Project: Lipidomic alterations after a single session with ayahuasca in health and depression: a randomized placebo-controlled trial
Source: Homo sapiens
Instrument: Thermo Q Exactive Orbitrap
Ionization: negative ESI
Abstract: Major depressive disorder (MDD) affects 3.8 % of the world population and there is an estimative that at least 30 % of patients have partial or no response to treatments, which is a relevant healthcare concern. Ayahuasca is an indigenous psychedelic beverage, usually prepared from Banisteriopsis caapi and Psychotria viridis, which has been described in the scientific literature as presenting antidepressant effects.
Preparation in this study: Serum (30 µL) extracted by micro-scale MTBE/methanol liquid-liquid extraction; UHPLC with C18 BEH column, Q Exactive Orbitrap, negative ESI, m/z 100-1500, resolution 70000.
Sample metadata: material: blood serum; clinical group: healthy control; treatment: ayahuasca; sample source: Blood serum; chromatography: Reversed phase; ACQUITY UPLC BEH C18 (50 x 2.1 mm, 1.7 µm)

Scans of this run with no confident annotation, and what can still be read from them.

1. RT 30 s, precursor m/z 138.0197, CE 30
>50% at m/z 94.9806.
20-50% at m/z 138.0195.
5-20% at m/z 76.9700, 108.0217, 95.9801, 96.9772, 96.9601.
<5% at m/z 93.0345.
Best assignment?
The ion is C6H4NO3-. Much of the strong signal is not assigned to this ion.

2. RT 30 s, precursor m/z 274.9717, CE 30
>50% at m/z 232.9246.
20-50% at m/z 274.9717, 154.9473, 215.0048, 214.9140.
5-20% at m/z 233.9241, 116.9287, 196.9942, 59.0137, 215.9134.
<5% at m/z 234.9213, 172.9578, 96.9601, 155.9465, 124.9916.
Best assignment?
Reads as inorganic or metal-containing ion.

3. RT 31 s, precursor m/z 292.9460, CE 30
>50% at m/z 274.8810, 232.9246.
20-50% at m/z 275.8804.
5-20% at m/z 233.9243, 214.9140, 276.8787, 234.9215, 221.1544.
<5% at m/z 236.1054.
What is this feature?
Reads as inorganic or metal-containing ion. The spectrum may be mixed.

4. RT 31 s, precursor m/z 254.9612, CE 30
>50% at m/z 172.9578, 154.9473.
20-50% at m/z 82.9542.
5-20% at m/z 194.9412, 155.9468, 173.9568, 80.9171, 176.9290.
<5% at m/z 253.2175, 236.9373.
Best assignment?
Reads as inorganic or metal-containing ion. The spectrum may be mixed.

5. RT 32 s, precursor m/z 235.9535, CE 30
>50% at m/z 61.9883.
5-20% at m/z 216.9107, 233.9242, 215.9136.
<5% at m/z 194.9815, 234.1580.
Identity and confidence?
Reads as inorganic or metal-containing ion.

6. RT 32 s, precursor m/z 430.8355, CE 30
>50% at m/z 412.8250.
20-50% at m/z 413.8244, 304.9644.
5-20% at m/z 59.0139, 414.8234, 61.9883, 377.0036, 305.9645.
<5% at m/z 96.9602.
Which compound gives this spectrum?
Reads as inorganic or metal-containing ion.

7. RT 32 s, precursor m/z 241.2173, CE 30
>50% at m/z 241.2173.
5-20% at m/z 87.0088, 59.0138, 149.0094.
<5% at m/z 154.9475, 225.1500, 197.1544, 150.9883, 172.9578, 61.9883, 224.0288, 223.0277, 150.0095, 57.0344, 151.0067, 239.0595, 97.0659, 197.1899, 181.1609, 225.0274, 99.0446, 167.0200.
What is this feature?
Assigned ions: 197.1544 C12H21O2-, 99.0446 C5H7O2-, 97.0659 C6H9O-, 59.0138 C2H3O2-, 57.0344 C3H5O-. Best ion formula, uncertain: C15H29O2-.

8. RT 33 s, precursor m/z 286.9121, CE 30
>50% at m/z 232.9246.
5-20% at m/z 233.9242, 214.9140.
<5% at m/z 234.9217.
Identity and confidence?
Reads as inorganic or metal-containing ion.

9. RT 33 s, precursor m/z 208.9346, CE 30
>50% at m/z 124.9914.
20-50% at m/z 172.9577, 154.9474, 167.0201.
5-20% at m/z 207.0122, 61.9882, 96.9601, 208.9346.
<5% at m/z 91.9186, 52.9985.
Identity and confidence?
Reads as inorganic or metal-containing ion. A better scan would help confirm this.

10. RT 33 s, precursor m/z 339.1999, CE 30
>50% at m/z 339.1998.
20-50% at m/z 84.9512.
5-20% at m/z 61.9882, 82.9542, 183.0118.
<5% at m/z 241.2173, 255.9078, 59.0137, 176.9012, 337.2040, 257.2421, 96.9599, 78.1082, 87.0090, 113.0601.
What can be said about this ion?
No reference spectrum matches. Formula: undetermined. Low-mass fragments fit 87.0090 C3H3O3-, 59.0137 C2H3O2-.

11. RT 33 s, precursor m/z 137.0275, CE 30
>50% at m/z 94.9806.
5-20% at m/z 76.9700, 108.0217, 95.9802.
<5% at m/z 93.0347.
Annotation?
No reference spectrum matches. Tentative formulas, best first: C4H9O3S- 0.47. Losses from the precursor: C3H6 to 94.9806. The spectrum may be mixed.

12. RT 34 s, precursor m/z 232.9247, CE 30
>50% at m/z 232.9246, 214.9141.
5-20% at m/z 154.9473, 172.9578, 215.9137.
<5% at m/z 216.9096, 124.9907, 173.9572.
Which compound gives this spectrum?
Reads as inorganic or metal-containing ion.

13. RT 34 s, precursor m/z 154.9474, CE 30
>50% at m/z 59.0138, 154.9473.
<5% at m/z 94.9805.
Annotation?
Best ion formula, uncertain: C2H3O4S2-. A better scan would help confirm this.

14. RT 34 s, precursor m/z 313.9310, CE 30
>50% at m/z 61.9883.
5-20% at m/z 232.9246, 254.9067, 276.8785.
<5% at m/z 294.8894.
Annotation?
Likely salt cluster ion: C2H8NO8SNa3K-.

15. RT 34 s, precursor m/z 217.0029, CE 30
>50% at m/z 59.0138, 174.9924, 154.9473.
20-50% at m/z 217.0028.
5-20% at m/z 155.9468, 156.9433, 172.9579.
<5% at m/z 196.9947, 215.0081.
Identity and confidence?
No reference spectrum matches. Formula: undetermined. Losses from the precursor: C2H2O to 174.9924. Low-mass fragments fit 59.0138 C2H3O2-.
